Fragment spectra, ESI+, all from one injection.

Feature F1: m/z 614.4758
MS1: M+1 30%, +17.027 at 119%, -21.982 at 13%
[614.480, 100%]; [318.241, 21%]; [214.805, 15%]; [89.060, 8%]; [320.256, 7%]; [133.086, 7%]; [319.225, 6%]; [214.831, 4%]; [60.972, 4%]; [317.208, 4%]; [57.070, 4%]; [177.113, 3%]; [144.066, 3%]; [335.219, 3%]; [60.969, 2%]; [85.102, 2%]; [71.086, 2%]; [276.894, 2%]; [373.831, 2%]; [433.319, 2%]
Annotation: Low-mass fragments fit 144.066 C6H10NO3+, 133.086 C6H13O3+, 89.060 C4H9O2+, 85.102 C6H13+, 71.086 C5H11+, 57.070 C4H9+. Possible markers: 133.086 (polyethylene glycol unit), 89.060 (polyethylene glycol unit). Retention 5.3 min.

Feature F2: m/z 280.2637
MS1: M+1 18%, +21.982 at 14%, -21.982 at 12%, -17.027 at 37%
[280.263, 100%] C18H34NO+ precursor; [263.237, 59%]; [245.227, 51%] C18H29+ loss of H2O + NH3; [95.086, 42%] C7H11+ loss of C11H23NO; [81.070, 37%] C6H9+ loss of C12H25NO; [109.102, 34%] C8H13+ loss of C10H21NO; [83.086, 33%] C6H11+ loss of C12H23NO; [69.071, 28%] C5H9+; [67.055, 20%] C5H7+; [97.102, 20%] C7H13+ loss of C11H21NO; [123.117, 19%] C9H15+ loss of C9H19NO; [57.070, 15%] C4H9+; [121.101, 14%] C9H13+ loss of C9H21NO; [147.117, 12%] C11H15+ loss of C7H19NO; [55.055, 11%] C4H7+; [161.133, 11%]; [149.133, 11%] C11H17+ loss of C7H17NO; [100.076, 11%] C5H10NO+ loss of C13H24; [135.117, 11%] C10H15+ loss of C8H19NO; [220.060, 11%]; [133.101, 11%] C10H13+ loss of C8H21NO; [119.086, 11%] C9H11+ loss of C9H23NO; [93.070, 11%] C7H9+ loss of C11H25NO; [137.133, 10%] C10H17+ loss of C8H17NO; [165.164, 10%] C12H21+ loss of C6H13NO; [114.091, 10%] C6H12NO+ loss of C12H22; [151.148, 9%] C11H19+ loss of C7H15NO; [71.086, 9%] C5H11+
Annotation: Composition C18H34NO+; not identified further. Retention 5.4 min.

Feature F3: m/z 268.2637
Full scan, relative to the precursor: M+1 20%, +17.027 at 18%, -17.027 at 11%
[268.264, 100%] C17H34NO+ precursor; [212.121, 3%]; [71.086, 2%] C5H11+ loss of C12H23NO; [57.071, 1%] C4H9+; [95.086, 1%] C7H11+ loss of C10H23NO; [211.206, 1%] C14H27O+ loss of C3H7N; [97.102, 1%] C7H13+ loss of C10H21NO; [83.086, 1%] C6H11+ loss of C11H23NO; [85.102, 1%] C6H13+ loss of C11H21NO; [58.066, 1%] C3H8N+; [69.071, 1%] C5H9+ loss of C12H25NO; [123.117, 1%] C9H15+ loss of C8H19NO; [81.071, 1%] C6H9+ loss of C11H25NO; [109.102, 1%] C8H13+ loss of C9H21NO; [59.024, 1%]
Annotation: Composition C17H34NO+; not identified further. Retention 5.4 min.

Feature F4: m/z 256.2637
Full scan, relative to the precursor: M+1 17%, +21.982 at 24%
[256.263, 100%] C16H34NO+ precursor; [88.076, 4%] C4H10NO+ loss of C12H24; [102.092, 2%] C5H12NO+ loss of C11H22; [217.951, 2%]; [57.070, 2%] C4H9+ loss of C12H25NO; [116.107, 1%] C6H14NO+ loss of C10H20; [71.086, 1%] C5H11+ loss of C11H23NO; [74.061, 1%] C3H8NO+ loss of C13H26; [63.046, 1%]; [85.101, 1%] C6H13+ loss of C10H21NO; [69.070, 1%] C5H9+ loss of C11H25NO; [57.039, 1%]
Annotation: Likely Palmitamide, CCCCCCCCCCCCCCCC(N)=O or a close isomer (C16H33NO, [M+H]+). Likely class: Fatty Acyls. Retention 5.4 min.
Chance of each structure for C16H33NO [M+H]+: Palmitamide, CCCCCCCCCCCCCCCC(N)=O 0.84; something else 0.16

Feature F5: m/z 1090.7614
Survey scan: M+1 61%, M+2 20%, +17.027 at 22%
[224.164, 100%]; [142.086, 97%] C7H12NO2+; [199.144, 61%] C10H19N2O2+; [100.113, 61%] C6H14N+; [425.312, 54%]; [156.102, 53%] C8H14NO2+; [114.092, 47%] C6H12NO+; [298.212, 37%] C13H26N6O2+•; [397.282, 34%]; [323.234, 31%] C18H31N2O3+; [128.107, 28%] C7H14NO+; [694.487, 27%]; [270.181, 27%] C13H24N3O3+; [341.220, 25%]; [86.097, 24%] C5H12N+; [581.403, 23%]; [171.149, 23%] C9H19N2O+; [1090.763, 23%] C55H100N11O11+ precursor; [210.149, 23%] C12H20NO2+; [228.134, 22%] C10H18N3O3+; [567.386, 22%]; [524.380, 17%]; [637.463, 16%]; [355.233, 16%]; [368.290, 15%] C16H34N9O+; [454.303, 15%]; [468.315, 13%]; [269.186, 13%] C14H25N2O3+
Annotation: Ion C55H100N11O11+, likely [M+H]+ of C55H99N11O11; structure open. Retention 5.4 min.
Chance of each structure for C55H99N11O11 [M+H]+: CCC1NC(=O)CN(C)C(=O)C(C(C)C)N(C)C(=O)C(CC(C)C)N(C)C(=O)C(CC(C)C)N(C)C(=O)C(C)NC(=O)C(C)NC(=O)C(CC(C)C)N(C)C(=O)C(C(C)C)NC(=O)C(CC(C)C)N(C)C(=O)CN(C)C1=O 0.17; something else 0.83

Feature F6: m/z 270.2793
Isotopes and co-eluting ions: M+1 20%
[270.279, 100%] C17H36NO+ precursor; [88.076, 6%] C4H10NO+ loss of C13H26; [102.092, 3%] C5H12NO+ loss of C12H24; [57.070, 2%] C4H9+; [71.086, 1%] C5H11+ loss of C12H25NO; [116.107, 1%] C6H14NO+ loss of C11H22; [74.061, 1%] C3H8NO+ loss of C14H28; [216.828, 1%]; [100.112, 1%] C6H14N+ loss of C11H22O; [83.086, 1%] C6H11+ loss of C11H25NO
Annotation: [M+H]+ of C17H35NO; a weak lead is Heptadecanamide, CCCCCCCCCCCCCCCCC(N)=O or something close to it. Likely class: Fatty Acyls. Retention 5.4 min.
Chance of each structure for C17H35NO [M+H]+: Heptadecanamide, CCCCCCCCCCCCCCCCC(N)=O 0.58; something else 0.42

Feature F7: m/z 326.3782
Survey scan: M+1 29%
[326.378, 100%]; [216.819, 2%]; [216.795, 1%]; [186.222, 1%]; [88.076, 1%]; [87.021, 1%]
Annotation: Ion formula probably C22H48N+. Retention 5.4 min.

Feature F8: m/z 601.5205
[214.851, 100%]; [95.086, 97%] C7H11+; [81.070, 94%] C6H9+; [89.060, 74%]; [67.055, 52%] C5H7+; [69.070, 51%] C5H9+; [83.086, 51%] C6H11+; [109.102, 49%] C8H13+; [320.278, 36%]; [121.102, 35%] C9H13+; [57.071, 34%] C4H9+; [133.086, 31%]; [135.117, 31%] C10H15+; [107.086, 27%] C8H11+; [123.117, 27%] C9H15+; [60.957, 26%]; [97.102, 22%] C7H13+; [93.070, 20%] C7H9+; [71.086, 19%] C5H11+; [55.055, 18%] C4H7+; [111.117, 17%] C8H15+; [304.283, 17%]; [85.102, 16%] C6H13+; [177.112, 14%]; [163.149, 14%] C12H19+; [149.132, 14%] C11H17+; [302.160, 13%]; [91.055, 13%] C7H7+
Annotation: Ion formula probably C39H69O4+. The spectrum may be mixed. Retention 5.4 min.

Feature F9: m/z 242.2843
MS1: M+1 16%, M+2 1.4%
[242.284, 100%] C16H36N+ precursor; [142.159, 3%] C9H20N+ loss of C7H16; [186.222, 2%] C12H28N+ loss of C4H8; [184.206, 1%]
Annotation: Likely Tetrabutylammonium, CCCC[N+](CCCC)(CCCC)CCCC or a close isomer (C16H36N, [M]+). Retention 5.5 min.
Chance of each structure for C16H36N [M]+: Tetrabutylammonium, CCCC[N+](CCCC)(CCCC)CCCC 0.48; something else 0.52

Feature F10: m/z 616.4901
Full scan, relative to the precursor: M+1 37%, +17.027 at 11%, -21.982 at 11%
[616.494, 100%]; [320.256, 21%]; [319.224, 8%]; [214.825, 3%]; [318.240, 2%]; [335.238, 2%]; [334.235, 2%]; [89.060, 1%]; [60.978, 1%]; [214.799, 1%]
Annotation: Low-mass fragments fit 89.060 C4H9O2+. Ranked ion formulas (unconfirmed): C33H66N3O7+ (score 0.15, explains 66%). Retention 5.5 min.

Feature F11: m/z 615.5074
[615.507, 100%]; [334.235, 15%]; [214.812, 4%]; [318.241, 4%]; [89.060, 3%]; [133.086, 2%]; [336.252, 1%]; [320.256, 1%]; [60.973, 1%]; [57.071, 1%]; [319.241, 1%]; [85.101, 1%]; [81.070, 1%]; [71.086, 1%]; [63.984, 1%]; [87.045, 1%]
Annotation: Ion formula probably C36H68N2NaO4+. Retention 5.5 min.

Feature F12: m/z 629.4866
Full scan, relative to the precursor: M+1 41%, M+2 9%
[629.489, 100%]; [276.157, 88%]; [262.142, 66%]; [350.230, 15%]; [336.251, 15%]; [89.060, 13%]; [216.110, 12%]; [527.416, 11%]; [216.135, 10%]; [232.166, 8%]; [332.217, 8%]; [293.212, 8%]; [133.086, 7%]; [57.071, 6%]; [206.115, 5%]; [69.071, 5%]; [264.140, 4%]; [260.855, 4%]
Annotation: Low-mass fragments fit 133.086 C6H13O3+, 89.060 C4H9O2+, 69.071 C5H9+. Retention 5.5 min.

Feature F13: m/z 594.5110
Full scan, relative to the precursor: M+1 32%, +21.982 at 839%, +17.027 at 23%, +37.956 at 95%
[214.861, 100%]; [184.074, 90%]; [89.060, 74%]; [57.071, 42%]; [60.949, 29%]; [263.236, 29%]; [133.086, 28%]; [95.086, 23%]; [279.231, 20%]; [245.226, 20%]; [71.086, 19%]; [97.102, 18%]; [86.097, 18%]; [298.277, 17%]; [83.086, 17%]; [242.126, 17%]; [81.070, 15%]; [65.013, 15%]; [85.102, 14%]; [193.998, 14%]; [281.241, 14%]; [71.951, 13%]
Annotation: Low-mass fragments fit 97.102 C7H13+, 95.086 C7H11+, 89.060 C4H9O2+, 86.097 C5H12N+, 85.102 C6H13+, 83.086 C6H11+, 81.070 C6H9+, 71.086 C5H11+, 57.071 C4H9+. Possible markers: 89.060 (polyethylene glycol unit). Retention 5.5 min.

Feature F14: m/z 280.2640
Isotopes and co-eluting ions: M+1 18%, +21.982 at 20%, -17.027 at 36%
[280.264, 100%] C18H34NO+ precursor; [263.237, 54%]; [245.226, 53%]; [95.086, 49%] C7H11+ loss of C11H23NO; [81.070, 38%] C6H9+ loss of C12H25NO; [109.101, 37%] C8H13+ loss of C10H21NO; [83.086, 27%] C6H11+ loss of C12H23NO; [69.070, 24%] C5H9+; [123.117, 23%] C9H15+ loss of C9H19NO; [67.055, 21%] C5H7+; [97.101, 20%] C7H13+ loss of C11H21NO; [133.101, 16%] C10H13+ loss of C8H21NO; [135.117, 14%] C10H15+ loss of C8H19NO; [147.117, 13%] C11H15+ loss of C7H19NO; [121.101, 13%] C9H13+ loss of C9H21NO; [220.060, 12%]; [57.070, 12%] C4H9+; [179.179, 11%] C13H23+ loss of C5H11NO; [175.148, 11%]; [100.076, 10%] C5H10NO+ loss of C13H24; [137.132, 10%] C10H17+ loss of C8H17NO; [163.148, 10%] C12H19+ loss of C6H15NO; [55.055, 10%] C4H7+; [149.132, 9%] C11H17+ loss of C7H17NO; [93.070, 9%] C7H9+ loss of C11H25NO; [119.086, 9%] C9H11+ loss of C9H23NO; [221.227, 9%] C16H29+ loss of C2H5NO; [161.132, 9%]
Annotation: Composition C18H34NO+; not identified further. Retention 5.6 min.

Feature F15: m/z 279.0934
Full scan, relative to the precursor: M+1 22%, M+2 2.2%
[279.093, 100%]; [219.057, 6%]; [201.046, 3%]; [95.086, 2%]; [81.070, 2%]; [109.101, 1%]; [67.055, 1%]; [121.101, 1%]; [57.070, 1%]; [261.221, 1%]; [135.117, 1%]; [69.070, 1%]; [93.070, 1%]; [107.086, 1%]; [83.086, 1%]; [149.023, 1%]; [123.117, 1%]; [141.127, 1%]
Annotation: Composition C18H16OP+; not identified further. Retention 5.6 min.

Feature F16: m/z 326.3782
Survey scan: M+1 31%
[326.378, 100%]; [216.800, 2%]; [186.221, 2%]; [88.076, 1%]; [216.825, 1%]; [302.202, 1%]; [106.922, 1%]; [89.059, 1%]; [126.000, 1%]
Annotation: Ion formula probably C22H48N+. Retention 5.6 min.

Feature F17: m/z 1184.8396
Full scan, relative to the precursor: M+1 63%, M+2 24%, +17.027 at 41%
[224.164, 100%]; [199.144, 95%] C10H19N2O2+; [214.779, 89%]; [100.112, 75%] C6H14N+; [425.312, 72%]; [156.102, 71%] C8H14NO2+; [322.213, 67%]; [298.211, 54%] C11H24N9O+; [675.477, 46%]; [142.086, 45%] C7H12NO2+; [323.233, 44%]; [251.175, 40%] C12H21N5O+•; [171.149, 40%]; [210.149, 39%] C10H18N4O+•; [128.107, 38%] C7H14NO+; [397.279, 38%]; [449.309, 32%] C19H41N6O6+; [223.179, 30%] C11H21N5+•; [89.060, 30%]; [114.091, 27%] C6H12NO+; [548.379, 26%]; [1184.842, 24%] C62H110N11O11+ precursor; [133.086, 21%]; [194.117, 20%] C11H16NO2+; [86.097, 19%] C5H12N+; [166.123, 19%] C10H16NO+; [270.179, 19%] C9H20N9O+; [138.127, 17%]
Annotation: [M+H]+ of C62H109N11O11; a weak lead is CC=CCC(C)C=C1C(=O)NC(CC)C(=O)N(C)CC(=O)N(C)C(CC(C)C)C(=O)NC(C(C)C)C(=O)N(C)C(CC(C)C)C(=O)NC(C)C(=O)NC(C)C(=O)N(C)C(CC(C)C)C(=O)N(C)C(CC(C)C)C(=O)N(C)C(C(C)C)C(=O)N1C or something close to it. Retention 5.6 min.
Chance of each structure: CC=CCC(C)C=C1C(=O)NC(CC)C(=O)N(C)CC(=O)N(C)C(CC(C)C)C(=O)NC(C(C)C)C(=O)N(C)C(CC(C)C)C(=O)NC(C)C(=O)NC(C)C(=O)N(C)C(CC(C)C)C(=O)N(C)C(CC(C)C)C(=O)N(C)C(C(C)C)C(=O)N1C as [M+H]+ 0.21; CC=CCC(C)C1CC(C)C2C(=O)N(C)C1C(=O)NC(CC)C(=O)N(C)CC(=O)N(C)C(CC(C)C)C(=O)NC(C(C)C)C(=O)N(C)C(CC(C)C)C(=O)NC(C)C(=O)NC(C)C(=O)N(C)C(CC(C)C)C(=O)N(C)C(CC(C)C)C(=O)N2C as [M+H]+ 0.05; Isocyclosporin A, CC=CCC(C)C1OC(=O)C(C(C)C)N(C)C(=O)C(CC(C)C)N(C)C(=O)C(CC(C)C)N(C)C(=O)C(C)NC(=O)C(C)NC(=O)C(CC(C)C)N(C)C(=O)C(C(C)C)NC(=O)C(CC(C)C)N(C)C(=O)CN(C)C(=O)C(CC)NC(=O)C1NC as [M+H-H2O]+ 0.03; something else 0.71

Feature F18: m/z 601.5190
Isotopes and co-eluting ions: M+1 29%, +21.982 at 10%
[81.070, 100%] C6H9+; [95.086, 84%] C7H11+; [214.857, 83%]; [67.055, 77%] C5H7+; [89.060, 67%]; [109.101, 47%] C8H13+; [83.086, 45%] C6H11+; [69.070, 43%] C5H9+; [133.086, 39%]; [121.101, 34%] C9H13+; [93.070, 33%] C7H9+; [135.117, 33%] C10H15+; [57.071, 28%] C4H9+; [320.277, 27%]; [55.055, 27%] C4H7+; [123.117, 27%] C9H15+; [97.101, 26%] C7H13+; [214.832, 22%]; [107.085, 22%] C8H11+; [60.958, 21%]; [305.285, 20%] C21H37O+; [79.055, 17%] C6H7+; [147.117, 16%] C11H15+; [111.117, 15%] C8H15+; [71.086, 15%] C5H11+; [133.100, 14%]; [137.133, 14%] C10H17+; [163.146, 13%]
Annotation: Ion formula probably C39H69O4+. Retention 5.6 min.

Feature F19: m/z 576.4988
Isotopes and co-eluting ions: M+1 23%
[95.086, 100%] C7H11+; [81.070, 93%] C6H9+; [263.237, 72%]; [109.101, 70%] C8H13+; [245.227, 60%] C18H29+; [67.055, 50%] C5H7+; [576.505, 49%] C36H66NO4+ precursor; [279.232, 48%] C18H31O2+; [83.086, 45%] C6H11+; [123.117, 38%] C9H15+; [69.071, 35%] C5H9+; [57.071, 35%] C4H9+; [97.102, 34%] C7H13+; [121.101, 29%] C9H13+; [133.101, 28%] C10H13+; [161.133, 27%] C12H17+; [280.263, 27%]; [135.117, 27%] C10H15+; [137.132, 26%] C10H17+; [71.086, 26%] C5H11+; [147.117, 25%] C11H15+; [149.133, 22%] C11H17+; [183.138, 20%] C11H19O2+; [93.070, 20%] C7H9+; [85.102, 19%] C6H13+; [169.122, 18%] C10H17O2+; [163.148, 18%] C12H19+; [175.148, 17%] C13H19+
Annotation: Ion formula probably C36H66NO4+. Retention 5.6 min.
Chance of each structure for C36H62O4 [M+NH4]+: CCCCCC=CCC=CCCCCCCCC(=O)OC(CCCCCCC=CCC=CCCCCC)C(=O)O 0.14; something else 0.86

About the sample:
Organism: Mus musculus
Acquired on: Thermo Q Exactive HF-X Orbitrap
Extract: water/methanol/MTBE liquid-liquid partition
Material: liver
Strain: C57BL/6J
Method: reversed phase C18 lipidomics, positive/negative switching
Genotype: wild type
Sample: experimental factor(s): p53 +/+
Title: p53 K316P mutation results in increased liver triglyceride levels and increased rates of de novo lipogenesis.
